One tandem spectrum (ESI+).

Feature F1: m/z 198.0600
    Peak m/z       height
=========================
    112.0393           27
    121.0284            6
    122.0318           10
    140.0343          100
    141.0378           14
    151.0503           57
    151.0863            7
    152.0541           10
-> Ion C8H9N2O4+, likely [M+H]+ of C8H8N2O4; structure open. Likely class: Carboxylic acids and derivatives. The selected precursor is its M+1 isotope peak. RT = 39 s

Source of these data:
Source: Homo sapiens
Instrument: Q Exactive
Material: urine
Method: C18 positive ESI, Q Exactive
Extract: methanol
Clinical group: healthy
Title: Amerindians UrbanizationGradient
Keywords: feces, urine, skin, urban
MassIVE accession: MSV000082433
